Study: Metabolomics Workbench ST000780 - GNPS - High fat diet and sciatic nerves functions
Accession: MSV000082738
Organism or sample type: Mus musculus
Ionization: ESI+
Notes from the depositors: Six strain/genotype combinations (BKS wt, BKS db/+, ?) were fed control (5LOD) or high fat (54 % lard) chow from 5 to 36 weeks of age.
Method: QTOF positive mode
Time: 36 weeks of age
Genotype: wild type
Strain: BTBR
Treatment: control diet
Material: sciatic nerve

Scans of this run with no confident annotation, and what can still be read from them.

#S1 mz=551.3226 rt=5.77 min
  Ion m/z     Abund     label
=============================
 551.3300      1.00 C34H48O4P+ precursor
 439.2029      0.83 C26H32O4P+ (loss of C8H16)
 495.2593      0.46
 383.1386      0.35 C22H24O4P+ (loss of C12H24)
 327.0741      0.17
 431.0229      0.08
 327.0912      0.07
 312.2507      0.06
 471.3747      0.06
 239.2398      0.06
Interpretation: Ion formula probably C34H48O4P+. This scan alone may not settle the call. Confidence 0.72.
Chance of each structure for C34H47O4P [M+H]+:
  bis(2,4-ditert-butylphenyl) phenyl phosphate, CC(C)(C)c1ccc(OP(=O)(Oc2ccccc2)Oc2ccc(C(C)(C)C)cc2C(C)(C)C)c(C(C)(C)C)c1 (34%)
  something else (66%)

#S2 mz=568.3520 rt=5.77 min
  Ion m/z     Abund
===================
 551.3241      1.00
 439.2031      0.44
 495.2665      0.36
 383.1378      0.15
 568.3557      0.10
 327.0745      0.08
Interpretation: Ion formula probably C34H51NO4P+. This ion alone may not settle the call.

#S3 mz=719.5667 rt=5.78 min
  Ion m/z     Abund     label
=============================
 719.5675      1.00 C39H80N2O7P+ precursor
 184.0735      0.39 C5H15NO4P+
 576.5039      0.28
 702.5295      0.05
 308.2946      0.03 C20H38NO+
 282.2803      0.02 C18H36NO+
 575.5023      0.02
 701.5554      0.02 C39H78N2O6P+ (loss of H2O)
Interpretation: Ion formula probably C39H80N2O7P+. Confidence 0.65.

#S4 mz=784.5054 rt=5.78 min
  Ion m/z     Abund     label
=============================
 784.5096      1.00 C40H76NNaO10P+ precursor
 207.9984      0.26 C3H8NNaO6P+
 577.5172      0.17
  59.0626      0.09
 599.4927      0.06
 184.0718      0.06
 697.5031      0.05 C36H74O10P+ (loss of C4H2NNa)
 599.5158      0.04
 697.4672      0.03
 643.5358      0.02
 782.0377      0.02
 313.2740      0.02 C19H37O3+
 185.0748      0.02
 697.4470      0.02
Interpretation: C40H76NNaO10P+; most likely C40H76NO10P as [M+Na]+. No structure assigned. Likely class: Glycerophospholipids. Confidence 0.89.

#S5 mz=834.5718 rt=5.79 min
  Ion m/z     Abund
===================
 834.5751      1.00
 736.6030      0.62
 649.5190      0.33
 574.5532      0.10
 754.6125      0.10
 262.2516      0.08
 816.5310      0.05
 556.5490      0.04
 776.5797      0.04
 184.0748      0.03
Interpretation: Ion formula probably C44H84NO11S+.

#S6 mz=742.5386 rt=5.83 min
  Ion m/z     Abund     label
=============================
 599.5000      1.00
 742.5310      0.22 C41H77NO8P+ precursor
 725.5059      0.12
 313.2729      0.09 C19H37O3+
Interpretation: [M+NH4]+ of C41H73O8P; a weak lead is CCCCCC=CCC=CCC=CCC=CCCCC(=O)OC(COC(=O)CCCCCCCCCCCCCCC)COP(=O)(O)OCC or something close to it. Likely class: Glycerophospholipids. Confidence 0.52.
Chance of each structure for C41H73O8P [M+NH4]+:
  CCCCCC=CCC=CCC=CCC=CCCCC(=O)OC(COC(=O)CCCCCCCCCCCCCCC)COP(=O)(O)OCC (52%)
  CCCCCC=CCC=CCC=CCC=CCCCC(=O)OCC(COP(=O)(O)OCC)OC(=O)CCCCCCCCCCCCCCC (in silico) (3%)
  something else (45%)

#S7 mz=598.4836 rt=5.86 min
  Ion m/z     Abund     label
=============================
 598.4848      1.00 C35H68NO4S+ precursor
 360.2555      0.63 C19H38NO3S+
 342.2455      0.58 C19H36NO2S+
 122.0271      0.19 C3H8NO2S+
 314.2498      0.15
  76.0230      0.09
 239.2352      0.04
Interpretation: Ion formula probably C35H68NO4S+. Confidence 0.66.
Chance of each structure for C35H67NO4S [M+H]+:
  2-[di(hexadecanoyl)amino]-3-sulfanylpropanoic acid, CCCCCCCCCCCCCCCC(=O)N(C(=O)CCCCCCCCCCCCCCC)C(CS)C(=O)O (24%)
  2-(hexadecanoylamino)-3-hexadecanoylsulfanylpropanoic acid, CCCCCCCCCCCCCCCC(=O)NC(CSC(=O)CCCCCCCCCCCCCCC)C(=O)O (13%)
  something else (63%)

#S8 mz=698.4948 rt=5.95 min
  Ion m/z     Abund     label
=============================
 681.4688      1.00 C42H65O7+ (loss of NH3)
 547.3967      0.85 C33H55O6+ (loss of C9H13NO)
 698.4946      0.78 C42H68NO7+ precursor
 413.3238      0.51 C24H45O5+
 529.3868      0.28 C33H53O5+ (loss of C9H15NO2)
 119.0855      0.19  C9H11+
 267.2677      0.16 C18H35O+
Interpretation: Ion formula probably C42H68NO7+. Confidence 0.64.
Chance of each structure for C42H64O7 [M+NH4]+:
  CCCCCCCCCCCCCCCCCC(=O)OCC(O)C1OC(c2ccc(C)c(C)c2)OC2COC(c3ccc(C)c(C)c3)OC21 (23%)
  something else (77%)

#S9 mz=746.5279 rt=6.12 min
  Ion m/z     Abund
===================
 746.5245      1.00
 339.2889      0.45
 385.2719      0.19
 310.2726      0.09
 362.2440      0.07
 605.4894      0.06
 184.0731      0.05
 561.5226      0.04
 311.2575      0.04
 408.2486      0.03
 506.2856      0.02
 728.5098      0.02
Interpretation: Formula candidates: C40H77NO9P+ 0.21. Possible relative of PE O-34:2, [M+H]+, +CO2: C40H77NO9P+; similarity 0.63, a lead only.

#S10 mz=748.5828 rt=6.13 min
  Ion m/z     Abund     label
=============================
 563.5381      1.00 C37H71O3+ (loss of C4H12NO5P)
 184.0733      0.14 C5H15NO4P+
Interpretation: Ion formula probably C41H83NO8P+. Likely class: Glycerophospholipids. Confidence 0.88.

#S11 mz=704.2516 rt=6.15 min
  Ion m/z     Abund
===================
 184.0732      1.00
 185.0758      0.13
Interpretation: Formula candidates: C38H39N3NaO9+ 0.09.

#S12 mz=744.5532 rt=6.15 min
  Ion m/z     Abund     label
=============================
 744.5512      1.00 C41H79NO8P+ precursor
 184.0729      0.23 C5H15NO4P+
 726.5732      0.11
 547.4702      0.10 C35H63O4+ (loss of C6H16NO4P)
 311.2563      0.05 C19H35O3+
 603.5309      0.04
 337.2741      0.03 C21H37O3+
 285.2415      0.03 C17H33O3+
 565.4816      0.03 C35H65O5+ (loss of C6H14NO3P)
 564.5204      0.03
 546.5174      0.02
 601.5089      0.02
 563.5214      0.01 C40H67O+ (loss of CH12NO7P)
 263.2548      0.01
Interpretation: Ion formula probably C41H79NO8P+. Confidence 0.77.

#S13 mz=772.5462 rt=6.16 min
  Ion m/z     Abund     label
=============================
 772.5468      1.00 C42H79NO9P+ precursor
 339.2892      0.93 C21H39O3+
 336.2889      0.17 C21H38NO2+
 587.5382      0.11 C39H71O3+ (loss of C3H8NO6P)
 434.2640      0.07
 506.2873      0.04 C24H45NO8P+
Interpretation: A weak lead: PS O-36:3, C42H78NO9P, [M+H]+. Confidence 0.59.

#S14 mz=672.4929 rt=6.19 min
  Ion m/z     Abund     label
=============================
 672.4924      1.00 C37H71NO7P+ precursor
 311.2567      0.23 C19H35O3+
 285.2418      0.21 C17H33O3+
 531.4764      0.16 C35H63O3+ (loss of C2H8NO4P)
 637.5355      0.16
 388.2613      0.13 C20H39NO4P+
 362.2438      0.11 C18H37NO4P+
 341.3024      0.03
 434.2647      0.03 C21H41NO6P+
 371.2751      0.03
 523.4630      0.02
 408.2435      0.02
 509.4454      0.02
 654.4863      0.02 C37H69NO6P+ (loss of H2O)
Interpretation: A weak lead: PE O-32:3, C37H70NO7P, [M+H]+. Confidence 0.61.

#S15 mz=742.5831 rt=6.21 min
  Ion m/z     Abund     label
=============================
 724.5649      1.00
 562.5140      0.31 C40H66O+•
 544.5042      0.26
 601.5053      0.25 C35H69O7+ (loss of C7H11NO2)
 262.2516      0.20 C18H32N+
 532.5077      0.06 C35H66NO2+
 580.5229      0.05
 600.5005      0.04
 546.5291      0.04
Interpretation: The ion is C42H80NO9+. Likely class: Sphingolipids. Confidence 0.99.

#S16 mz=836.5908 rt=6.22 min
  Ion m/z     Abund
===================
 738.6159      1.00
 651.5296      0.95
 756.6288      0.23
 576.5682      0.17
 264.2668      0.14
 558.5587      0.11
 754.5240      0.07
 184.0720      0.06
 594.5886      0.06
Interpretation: The ion is C44H86NO11S+.

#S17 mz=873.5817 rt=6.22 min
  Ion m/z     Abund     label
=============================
 613.5515      1.00
 184.0716      0.19
 688.6345      0.12 C45H84O4+•
 839.6094      0.07
 839.5774      0.04
 687.6060      0.04
Interpretation: Ion formula probably C47H86O12P+. This ion alone may not settle the call. Confidence 0.72.

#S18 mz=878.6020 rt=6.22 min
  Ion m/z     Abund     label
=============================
 780.6326      1.00 C46H86NO8+ (loss of H2O4S)
 618.5780      0.29
 798.6369      0.28
 878.5966      0.27 C46H88NO12S+ precursor
 184.0743      0.20 C9H12O4+•
 600.5675      0.19
 262.2532      0.13 C18H32N+
 195.0359      0.10 C9H9NO2S+•
 861.3442      0.08
 754.5345      0.08
 695.4932      0.07 C36H71O12+ (loss of C10H17NS)
 579.5107      0.07
 604.5206      0.05
 798.6736      0.05
Interpretation: Likely the lipid SHexCer 40:2;O3 (C46H87NO12S, [M+H]+). This scan alone may not settle the call. Confidence 0.77.

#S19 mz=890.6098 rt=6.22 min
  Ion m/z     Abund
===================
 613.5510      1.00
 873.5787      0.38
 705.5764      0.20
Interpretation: Likely the lipid PI O-38:4 (C47H85O12P, [M+NH4]+). Confidence 0.74.

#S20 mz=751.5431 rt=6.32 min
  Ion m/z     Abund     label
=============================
 579.5327      1.00 C37H71O4+ (loss of C3H9O6P)
 751.5383      0.11
 184.0718      0.05
 692.5204      0.04
Interpretation: Ion formula probably C40H80O10P+.

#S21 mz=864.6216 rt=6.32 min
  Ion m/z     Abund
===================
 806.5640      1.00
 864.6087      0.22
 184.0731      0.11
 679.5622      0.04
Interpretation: Ion formula probably C46H90NO11S+. This scan alone may not settle the call.

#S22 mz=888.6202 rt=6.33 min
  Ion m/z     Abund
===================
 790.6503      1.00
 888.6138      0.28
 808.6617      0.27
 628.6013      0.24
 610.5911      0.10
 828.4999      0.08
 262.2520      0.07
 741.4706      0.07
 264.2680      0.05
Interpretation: The ion is C48H90NO11S+.

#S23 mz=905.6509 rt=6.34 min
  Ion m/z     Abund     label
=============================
 790.6516      1.00
 888.6157      0.55
 808.6580      0.35
 628.5967      0.23
 806.5648      0.11 C46H80NO8S+ (loss of C2H13NO3)
 610.5892      0.07
 646.6158      0.05 C42H80NO3+
 262.2515      0.04 C18H32N+
Interpretation: A weak lead: SHexCer 42:3;O2, C48H89NO11S, [M+NH4]+. Confidence 0.54.

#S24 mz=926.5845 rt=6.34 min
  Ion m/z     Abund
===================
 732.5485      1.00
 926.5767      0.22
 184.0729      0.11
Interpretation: Ion formula probably C51H86NNaO10P+. This ion alone may not settle the call. Confidence 0.61.

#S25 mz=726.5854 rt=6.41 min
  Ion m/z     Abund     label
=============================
 708.5741      1.00 C42H78NO7+ (loss of H2O)
 546.5226      0.48 C36H68NO2+ (loss of C6H12O6)
 726.5850      0.38 C42H80NO8+ precursor
 262.2534      0.36 C18H32N+
 528.5118      0.15
 564.5333      0.07 C36H70NO3+ (loss of C6H10O5)
 280.2632      0.04 C18H34NO+
Interpretation: Likely the lipid HexCer 36:2;O2 (C42H79NO8, [M+H]+). Confidence 0.72.

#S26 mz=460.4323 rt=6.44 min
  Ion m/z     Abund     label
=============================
 425.3973      1.00 C27H53O3+ (loss of H2O + NH3)
 443.4073      0.52 C27H55O4+ (loss of NH3)
 351.3624      0.14 C24H47O+ (loss of C3H11NO3)
 460.4336      0.12 C27H58NO4+ precursor
 333.3542      0.05 C24H45+ (loss of C3H13NO4)
 424.0544      0.05
Interpretation: C27H58NO4+; most likely C27H54O4 as [M+NH4]+. No structure assigned. Likely class: Glycerolipids. Confidence 0.78.

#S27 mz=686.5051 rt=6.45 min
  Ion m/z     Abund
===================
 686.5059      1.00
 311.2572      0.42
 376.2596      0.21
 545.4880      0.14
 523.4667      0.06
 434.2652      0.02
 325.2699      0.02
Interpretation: Neutral losses: C2H8NO4P to 545.4880. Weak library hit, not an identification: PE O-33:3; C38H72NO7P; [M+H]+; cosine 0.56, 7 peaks.

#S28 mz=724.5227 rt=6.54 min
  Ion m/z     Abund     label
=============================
 724.5254      1.00 C41H75NO7P+ precursor
 339.2896      0.43 C21H39O3+
 583.5080      0.23 C39H67O3+ (loss of C2H8NO4P)
 386.2452      0.21 C20H37NO4P+
 337.2737      0.18 C21H37O3+
 388.2603      0.09 C20H39NO4P+
 462.2962      0.03 C23H45NO6P+
 335.2576      0.03 C21H35O3+
 460.2806      0.02 C23H43NO6P+
 706.5147      0.02 C41H73NO6P+ (loss of H2O)
Interpretation: A weak lead: PE O-36:5, C41H74NO7P, [M+H]+. Confidence 0.64.

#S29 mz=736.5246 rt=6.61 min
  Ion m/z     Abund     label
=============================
 736.5259      1.00 C42H75NO7P+ precursor
 339.2896      0.38 C21H39O3+
 398.2448      0.18 C21H37NO4P+
 595.5071      0.13
 361.2744      0.04 C23H37O3+
 376.2617      0.03
 184.0735      0.03 C5H15NO4P+
 462.2961      0.03 C23H45NO6P+
 718.5147      0.02 C42H73NO6P+ (loss of H2O)
Interpretation: Ion formula probably C42H75NO7P+. Confidence 0.78.
